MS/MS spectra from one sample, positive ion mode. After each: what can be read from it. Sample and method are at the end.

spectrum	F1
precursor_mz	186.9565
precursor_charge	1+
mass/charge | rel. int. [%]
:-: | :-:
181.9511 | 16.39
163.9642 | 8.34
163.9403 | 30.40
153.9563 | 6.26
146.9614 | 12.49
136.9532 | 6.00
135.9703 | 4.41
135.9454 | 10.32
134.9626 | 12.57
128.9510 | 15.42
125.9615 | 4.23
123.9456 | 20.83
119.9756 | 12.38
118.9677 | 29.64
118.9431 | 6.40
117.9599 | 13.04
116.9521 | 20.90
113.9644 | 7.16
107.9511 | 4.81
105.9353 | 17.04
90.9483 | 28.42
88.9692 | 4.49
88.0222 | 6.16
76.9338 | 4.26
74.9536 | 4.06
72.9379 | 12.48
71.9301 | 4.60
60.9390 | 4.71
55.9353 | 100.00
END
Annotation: Likely inorganic or metal-containing ion. Eluted at 1031 s.

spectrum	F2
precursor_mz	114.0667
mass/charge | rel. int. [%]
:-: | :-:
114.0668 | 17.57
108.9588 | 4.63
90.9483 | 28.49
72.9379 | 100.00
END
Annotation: Best ion formula, uncertain: C4H8N3O+. Much of the strong signal is not assigned to this ion. Eluted at 1028 s.

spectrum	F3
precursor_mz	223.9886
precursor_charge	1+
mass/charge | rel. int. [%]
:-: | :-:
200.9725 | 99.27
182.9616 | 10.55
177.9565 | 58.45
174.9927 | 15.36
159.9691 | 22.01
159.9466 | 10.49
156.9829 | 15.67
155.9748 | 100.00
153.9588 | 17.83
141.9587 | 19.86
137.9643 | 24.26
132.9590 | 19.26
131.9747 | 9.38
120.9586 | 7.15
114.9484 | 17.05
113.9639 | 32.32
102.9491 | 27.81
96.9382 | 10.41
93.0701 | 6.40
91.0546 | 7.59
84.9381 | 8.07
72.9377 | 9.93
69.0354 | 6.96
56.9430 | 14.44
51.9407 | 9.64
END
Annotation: Likely inorganic or metal-containing ion. Eluted at 1029 s.

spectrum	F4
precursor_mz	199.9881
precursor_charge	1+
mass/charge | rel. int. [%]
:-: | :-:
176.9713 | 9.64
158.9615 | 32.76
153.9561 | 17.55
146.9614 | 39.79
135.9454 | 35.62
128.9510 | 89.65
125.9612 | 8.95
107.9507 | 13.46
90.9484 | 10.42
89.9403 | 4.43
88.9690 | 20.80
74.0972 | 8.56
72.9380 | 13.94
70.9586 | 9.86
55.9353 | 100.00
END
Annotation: Likely inorganic or metal-containing ion. Eluted at 1028 s.

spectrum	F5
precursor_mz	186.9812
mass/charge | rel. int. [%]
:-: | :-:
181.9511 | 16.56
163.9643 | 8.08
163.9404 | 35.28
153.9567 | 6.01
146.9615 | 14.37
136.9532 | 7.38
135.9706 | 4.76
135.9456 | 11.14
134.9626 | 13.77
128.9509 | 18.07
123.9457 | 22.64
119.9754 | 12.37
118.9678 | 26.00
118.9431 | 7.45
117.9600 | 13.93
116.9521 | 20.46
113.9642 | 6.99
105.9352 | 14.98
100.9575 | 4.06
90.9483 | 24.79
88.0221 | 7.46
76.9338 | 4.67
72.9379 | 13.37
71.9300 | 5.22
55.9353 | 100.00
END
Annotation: Likely inorganic or metal-containing ion. Eluted at 1029 s.

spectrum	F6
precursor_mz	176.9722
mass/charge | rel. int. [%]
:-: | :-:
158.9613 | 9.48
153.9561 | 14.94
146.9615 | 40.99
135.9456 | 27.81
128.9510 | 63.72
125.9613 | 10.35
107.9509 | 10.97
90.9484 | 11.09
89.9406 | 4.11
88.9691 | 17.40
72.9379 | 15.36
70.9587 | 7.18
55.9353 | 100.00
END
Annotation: Likely inorganic or metal-containing ion. Eluted at 1031 s.

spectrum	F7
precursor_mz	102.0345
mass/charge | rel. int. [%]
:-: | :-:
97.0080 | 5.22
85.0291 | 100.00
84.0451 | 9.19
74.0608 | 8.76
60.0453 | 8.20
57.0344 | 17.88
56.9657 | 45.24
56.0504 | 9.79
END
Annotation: Formula: undetermined. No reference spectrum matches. Eluted at 1029 s.

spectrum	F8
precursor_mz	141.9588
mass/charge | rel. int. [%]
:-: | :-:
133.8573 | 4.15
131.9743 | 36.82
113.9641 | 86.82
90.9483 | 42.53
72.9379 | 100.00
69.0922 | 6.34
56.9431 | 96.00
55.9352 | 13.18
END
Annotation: Likely inorganic or metal-containing ion. Eluted at 1031 s.

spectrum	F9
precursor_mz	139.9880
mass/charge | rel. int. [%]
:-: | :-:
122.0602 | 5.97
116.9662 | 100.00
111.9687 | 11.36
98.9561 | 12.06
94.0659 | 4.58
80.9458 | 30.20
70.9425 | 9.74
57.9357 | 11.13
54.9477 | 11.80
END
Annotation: Likely inorganic or metal-containing ion. Eluted at 1032 s.

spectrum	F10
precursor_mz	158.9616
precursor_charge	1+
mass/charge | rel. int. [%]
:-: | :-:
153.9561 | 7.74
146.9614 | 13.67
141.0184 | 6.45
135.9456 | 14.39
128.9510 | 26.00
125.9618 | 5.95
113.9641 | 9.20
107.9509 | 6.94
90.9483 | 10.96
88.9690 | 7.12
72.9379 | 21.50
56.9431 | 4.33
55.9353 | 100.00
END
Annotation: Likely inorganic or metal-containing ion. Eluted at 1031 s.

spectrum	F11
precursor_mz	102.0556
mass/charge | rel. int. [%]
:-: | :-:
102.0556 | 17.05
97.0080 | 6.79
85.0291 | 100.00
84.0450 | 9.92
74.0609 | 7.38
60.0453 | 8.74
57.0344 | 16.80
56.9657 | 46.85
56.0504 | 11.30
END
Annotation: C4H8NO2+; most likely C4H7NO2 as [M+H]+. No structure assigned. Eluted at 1030 s.
Fragment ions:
- 102.0556 precursor
- 85.0291 C4H5O2+ loss of NH3
- 84.0450 C4H6NO+ loss of H2O
- 74.0609 C3H8NO+ loss of CO
- 60.0453 C2H6NO+ loss of C2H2O
- 57.0344 C3H5O+ loss of CH3NO
- 56.0504 C3H6N+ loss of CH2O2
Ranked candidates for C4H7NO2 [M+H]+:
- Acetoacetamide, CC(=O)CC(N)=O: 17%
- something else: 83%

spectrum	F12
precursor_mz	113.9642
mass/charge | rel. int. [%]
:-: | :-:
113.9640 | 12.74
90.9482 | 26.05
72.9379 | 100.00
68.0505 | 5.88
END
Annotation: Probably not a sample metabolite as such: iron adduct ion, FeC2H4NO+. This scan alone may not settle the call. Eluted at 1031 s.

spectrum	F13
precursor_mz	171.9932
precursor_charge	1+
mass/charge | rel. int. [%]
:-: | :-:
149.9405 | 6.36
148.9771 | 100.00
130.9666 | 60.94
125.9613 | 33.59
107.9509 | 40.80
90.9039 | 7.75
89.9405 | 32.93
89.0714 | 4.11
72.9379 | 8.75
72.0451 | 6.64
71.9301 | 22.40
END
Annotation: Likely inorganic or metal-containing ion. Eluted at 1028 s.

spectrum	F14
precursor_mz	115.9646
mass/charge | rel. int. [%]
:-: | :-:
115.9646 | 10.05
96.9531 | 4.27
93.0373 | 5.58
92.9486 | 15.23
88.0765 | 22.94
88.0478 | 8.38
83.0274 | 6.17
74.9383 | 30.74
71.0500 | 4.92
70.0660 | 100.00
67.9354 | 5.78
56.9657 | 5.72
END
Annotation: Formula: undetermined. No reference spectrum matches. Eluted at 1030 s.

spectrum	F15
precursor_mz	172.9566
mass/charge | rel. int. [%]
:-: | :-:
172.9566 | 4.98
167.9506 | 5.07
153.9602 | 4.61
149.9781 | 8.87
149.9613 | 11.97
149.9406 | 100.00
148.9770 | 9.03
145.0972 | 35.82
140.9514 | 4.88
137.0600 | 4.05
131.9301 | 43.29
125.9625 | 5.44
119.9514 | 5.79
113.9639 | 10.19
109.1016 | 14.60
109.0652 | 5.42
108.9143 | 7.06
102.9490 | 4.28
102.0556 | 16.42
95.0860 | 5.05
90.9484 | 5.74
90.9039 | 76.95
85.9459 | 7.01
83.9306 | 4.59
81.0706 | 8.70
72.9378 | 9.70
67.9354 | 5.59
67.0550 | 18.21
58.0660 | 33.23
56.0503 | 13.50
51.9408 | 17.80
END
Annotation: Likely inorganic or metal-containing ion. Eluted at 1032 s.

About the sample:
Species: Mus musculus
Mass spectrometer: Q Exactive
Preparation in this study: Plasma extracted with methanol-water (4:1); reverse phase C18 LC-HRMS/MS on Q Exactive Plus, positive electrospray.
Health: healthy
Strain: C57Bl/6j
Material: blood plasma
Method: C18 positive, Q Exactive Plus
Extract: methanol-water (4:1)
Treatment: control diet
Study: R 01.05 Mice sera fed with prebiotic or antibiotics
